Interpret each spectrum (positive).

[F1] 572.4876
85.103 4
89.060 4
95.087 4
236.196 4
252.273 4
254.211 10 C15H28NO2+
264.268 23 C18H34N+
265.253 7 C18H33O+
282.276 20
300.291 7 C18H38NO2+
318.296 5
411.314 4
518.456 13 C33H60NO3+
536.472 39 C33H62NO4+
537.410 8
554.445 10
554.476 100 C33H64NO5+
572.487 48 C33H66NO6+ precursor
Tentatively the lipid Cer 33:1;O5 (C33H65NO6, [M+H]+). A better scan would help confirm this. Elutes at 9.1 min.

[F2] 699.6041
105.070 2
131.085 2
143.085 1
157.106 2
283.239 1
355.305 3
365.280 2
382.311 13 C26H40NO+
384.325 30 C26H42NO+
399.337 23 C26H43N2O+
399.370 1
400.341 1
401.352 14 C26H45N2O+
663.581 100 C44H75N2O2+
664.577 1
681.407 1
681.598 19 C44H77N2O3+
699.603 31 C44H79N2O4+ precursor
Ion formula probably C44H79N2O4+. Another ion of the same compound would help confirm this. Elutes at 9.1 min.

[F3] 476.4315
69.071 3
81.072 3
83.089 5
85.102 3
95.086 3
97.102 3
109.101 2
111.081 3
121.101 4
123.117 2
135.118 4 C10H15+
195.035 2
279.275 2
331.336 7 C24H43+
349.348 14 C24H45O+
367.352 3
423.385 18 C27H51O3+
441.396 100 C27H53O4+
Probably MG 24:0;O, C27H54O5, as [M+NH4]+. Elutes at 9.1 min.

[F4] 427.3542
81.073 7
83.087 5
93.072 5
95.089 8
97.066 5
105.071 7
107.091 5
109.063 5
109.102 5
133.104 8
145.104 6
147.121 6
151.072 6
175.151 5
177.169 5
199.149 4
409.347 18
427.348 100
Low-mass fragments fit 109.102 C8H13+, 105.071 C8H9+. Elutes at 9.1 min.

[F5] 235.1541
41.044 9
55.053 5 C4H7+
73.029 100 C3H5O2+
89.058 21
89.066 21
Ion C11H23O5+, likely [M+H]+ of C11H22O5; structure open. Elutes at 9.1 min.
Candidates for C11H22O5 [M+H]+, with the chance of each: 2-[2-(2-butan-2-yloxyethoxy)ethoxy]ethyl formate, CCC(C)OCCOCCOCCOC=O, p=0.15 | CCCC1OC(C)C(C)(C(O)C(O)CO)O1, p=0.07 | none of these, p=0.78

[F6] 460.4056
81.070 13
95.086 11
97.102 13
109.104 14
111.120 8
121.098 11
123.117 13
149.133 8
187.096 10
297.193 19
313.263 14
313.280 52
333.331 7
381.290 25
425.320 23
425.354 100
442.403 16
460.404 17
Ion formula probably C27H55O5+. What was isolated is the M+1 isotope of that ion. Elutes at 9.1 min.

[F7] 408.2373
57.072 9
91.053 29 C7H7+
95.087 8
105.068 8
105.072 37
107.050 71 C7H7O+
121.067 13
131.083 14
133.064 100 C9H9O+
145.063 24
145.097 22
147.075 22
147.087 15
163.071 26
165.086 16
181.085 71 C10H13O3+
223.131 9
355.279 15
Ion C22H34NO6+, likely [M+NH4]+ of C22H30O6; structure open. A better scan would help confirm this. Elutes at 9.1 min.

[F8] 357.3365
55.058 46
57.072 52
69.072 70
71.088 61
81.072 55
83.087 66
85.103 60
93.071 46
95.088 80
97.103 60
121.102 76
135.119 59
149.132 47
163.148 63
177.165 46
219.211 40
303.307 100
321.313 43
Composition C22H45O3+; not identified further. A better scan would help confirm this. Some main peaks are unassigned, so the spectrum may be mixed. Elutes at 9.0 min.

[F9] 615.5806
95.086 29 C7H11+
105.071 28 C8H9+
109.100 20 C8H13+
114.090 14 C6H12NO+
149.135 22
191.179 15 C14H23+
193.195 23 C14H25+
203.177 16 C10H23N2O2+
273.264 15
282.277 49
291.267 100 C20H35O+
308.296 80 C20H38NO+
317.293 31
335.117 17
400.367 37
562.481 17
597.492 36
597.522 13
Ion formula probably C40H75N2O2+. Another ion of the same compound would help confirm this. Elutes at 9.0 min.

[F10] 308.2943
55.057 39
67.055 44 C5H7+
69.071 72 C5H9+
79.056 25
81.071 81 C6H9+
83.086 53 C6H11+
91.054 27 C7H7+
93.070 26 C7H9+
95.086 100 C7H11+
97.102 42 C7H13+
107.087 21
109.102 57 C8H13+
121.103 27 C9H13+
123.118 30 C9H15+
135.117 21 C10H15+
273.259 46 C20H33+
291.270 90 C20H35O+
308.295 43 C20H38NO+ precursor
Ion C20H38NO+, likely [M+H]+ of C20H37NO; structure open. Elutes at 9.0 min.

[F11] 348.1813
73.029 6 C3H5O2+
77.039 5 C6H5+
79.054 5 C6H7+
93.069 8 C7H9+
103.058 13
105.070 40 C8H9+
107.049 34 C7H7O+
115.058 6
119.090 9
121.067 13
131.054 8
133.065 100 C9H9O+
145.066 14 C10H9O+
159.080 5 C11H11O+
163.074 47 C10H11O2+
181.086 30 C10H13O3+
189.087 5
207.102 9 C12H15O3+
Ion C19H26NO5+, likely [M+NH4]+ of C19H22O5; structure open. Elutes at 9.2 min.
Candidates for C19H22O5 [M+NH4]+, with the chance of each: OCC(O)COc1ccc(Cc2ccc(OCC3CO3)cc2)cc1, p=0.18 | OCC(O)COc1ccccc1Cc1ccccc1OCC1CO1, p=0.06 | OCC(O)COc1ccccc1Cc1ccc(OCC2CO2)cc1, p=0.05 | none of these, p=0.71

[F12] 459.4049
69.073 6
71.087 5
81.070 5 C6H9+
83.087 8 C6H11+
95.087 8 C7H11+
97.102 6 C7H13+
107.086 4 C8H11+
109.104 5
111.118 7 C8H15+
121.101 5 C9H13+
135.116 6 C10H15+
139.113 5 C9H15O+
153.124 4
293.282 4
331.342 12
349.346 19 C24H45O+
423.383 13 C27H51O3+
441.394 100 C27H53O4+
Tentatively the lipid MG 24:0;O (C27H54O5, [M+H]+). Elutes at 9.2 min.

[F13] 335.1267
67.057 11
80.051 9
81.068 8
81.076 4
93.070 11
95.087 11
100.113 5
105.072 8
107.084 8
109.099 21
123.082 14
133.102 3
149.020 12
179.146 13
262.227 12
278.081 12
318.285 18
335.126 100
Composition C19H20NaO4+; not identified further. Another ion of the same compound would help confirm this. Elutes at 9.1 min.

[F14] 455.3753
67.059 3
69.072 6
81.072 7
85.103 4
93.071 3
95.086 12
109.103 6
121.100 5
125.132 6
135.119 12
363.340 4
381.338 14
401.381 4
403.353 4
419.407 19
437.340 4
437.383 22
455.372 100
Ion formula probably C27H51O5+. Another ion of the same compound would help confirm this. Elutes at 9.0 min.

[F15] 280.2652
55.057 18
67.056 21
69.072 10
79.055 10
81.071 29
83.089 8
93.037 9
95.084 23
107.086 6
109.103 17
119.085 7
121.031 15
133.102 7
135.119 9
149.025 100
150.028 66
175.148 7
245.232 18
Composition C18H34NO+; not identified further. A better scan would help confirm this. Elutes at 9.1 min.

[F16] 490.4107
71.088 4
81.072 4
95.087 6 C7H11+
109.102 4 C8H13+
121.101 4
123.118 4
149.130 3
203.179 3
269.249 3
317.320 3
327.313 4
335.338 5
345.319 7 C24H41O+
363.331 13
381.340 22 C24H45O3+
399.353 4
437.365 66 C27H49O4+
455.375 100 C27H51O5+
Tentatively the lipid MG 24:1;O2 (C27H52O6, [M+NH4]+). Elutes at 9.0 min.

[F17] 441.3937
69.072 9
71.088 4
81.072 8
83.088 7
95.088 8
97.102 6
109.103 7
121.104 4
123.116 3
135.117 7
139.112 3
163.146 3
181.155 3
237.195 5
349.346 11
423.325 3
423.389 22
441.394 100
Composition C27H53O4+; not identified further. A better scan would help confirm this. Elutes at 9.1 min.

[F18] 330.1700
79.056 14
91.055 30 C7H7+
103.056 13
105.070 97 C8H9+
107.049 74 C7H7O+
115.053 22 C9H7+
121.065 43 C8H9O+
131.048 14 C9H7O+
131.085 12 C10H11+
133.065 100 C9H9O+
145.066 26 C10H9O+
147.080 28 C10H11O+
159.082 34 C11H11O+
163.074 86
189.091 35 C12H13O2+
221.088 14
235.082 12
330.171 27 C19H24NO4+ precursor
Tentatively c1cc(OCC2CO2)ccc1Cc1ccc(OCC2CO2)cc1 or a related isomer (C19H20O4, [M+NH4]+). Elutes at 9.0 min.
Candidates for C19H20O4 [M+NH4]+, with the chance of each: c1cc(OCC2CO2)ccc1Cc1ccc(OCC2CO2)cc1, p=0.30 | c1ccc(OCC2CO2)c(Cc2ccccc2OCC2CO2)c1, p=0.12 | c1ccc(OCC2CO2)c(Cc2ccc(OCC3CO3)cc2)c1, p=0.07 | none of these, p=0.51

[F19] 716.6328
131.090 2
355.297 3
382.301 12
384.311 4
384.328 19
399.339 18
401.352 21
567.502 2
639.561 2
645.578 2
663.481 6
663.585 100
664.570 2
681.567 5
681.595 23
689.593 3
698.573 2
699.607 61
Neutral losses: NH3 to 699.607, H2O + NH3 to 681.595. Candidate ion formulas, none certain: C44H82N3O4+ (82% of fragment height). Elutes at 9.1 min.

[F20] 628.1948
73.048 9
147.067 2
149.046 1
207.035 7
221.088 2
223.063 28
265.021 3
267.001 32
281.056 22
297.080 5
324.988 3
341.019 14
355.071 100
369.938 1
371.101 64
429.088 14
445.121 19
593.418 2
Reads as siloxane background ion. Elutes at 9.1 min.

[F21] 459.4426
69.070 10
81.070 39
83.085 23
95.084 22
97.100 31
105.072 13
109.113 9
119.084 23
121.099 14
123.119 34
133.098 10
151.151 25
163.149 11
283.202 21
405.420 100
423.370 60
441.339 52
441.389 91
Low-mass fragments fit 163.149 C12H19+, 97.100 C7H13+, 83.085 C6H11+, 69.070 C5H9+. Elutes at 9.1 min.

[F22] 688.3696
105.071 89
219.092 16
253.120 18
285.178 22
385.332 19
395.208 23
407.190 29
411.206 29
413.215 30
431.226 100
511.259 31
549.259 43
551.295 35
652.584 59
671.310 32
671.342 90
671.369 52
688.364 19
Neutral losses: NH3 to 671.342. Low-mass fragments fit 105.071 C8H9+. Elutes at 9.0 min.

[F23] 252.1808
41.045 5
45.038 26
55.059 10
57.073 10
73.030 100 C3H5O2+
83.085 5 C6H11+
89.060 50 C4H9O2+
101.096 15 C6H13O+
133.082 10
151.102 17
207.155 14
Ion formula probably C11H26NO5+. Another ion of the same compound would help confirm this. Elutes at 9.2 min.

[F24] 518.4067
83.089 5
85.105 7
93.069 5 C7H9+
95.086 10 C7H11+
97.101 7 C7H13+
107.085 13 C8H11+
125.095 23 C8H13O+
149.059 5 C9H9O2+
171.102 46 C9H15O3+
175.145 5
227.129 77 C12H19O4+
245.141 91 C12H21O5+
305.245 17
313.274 100 C19H37O3+
327.290 7 C20H39O3+
339.295 10
483.343 16
483.371 96 C28H51O6+
Ion formula probably C28H56NO7+. Elutes at 9.1 min.

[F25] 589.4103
81.070 2
83.086 2
97.104 1
107.049 1
145.029 5 C9H5O2+
157.104 2
177.055 27 C10H9O3+
282.285 1
409.350 100 C29H45O+
410.351 1
427.351 10
427.373 1
537.415 1
571.398 1
571.418 1
571.457 3
589.409 31 C35H57O7+ precursor
Ion formula probably C35H57O7+. A better scan would help confirm this. Elutes at 9.1 min.
Candidates for C35H56O7 [M+H]+, with the chance of each: COc1cc(C=CC(=O)OCC2COC(=O)CCCCCCCCCCCCCCCCCCCCCO2)ccc1O, p=0.29 | none of these, p=0.71

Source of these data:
Source given for the study: unidentified soil organisms
Acquired on: TripleTOF 5600
Material: soil
Method: positive mode, TripleTOF 5600
Project: Nitrogen deposition soil samples
Keywords: untargeted soil metabolomics
Accession: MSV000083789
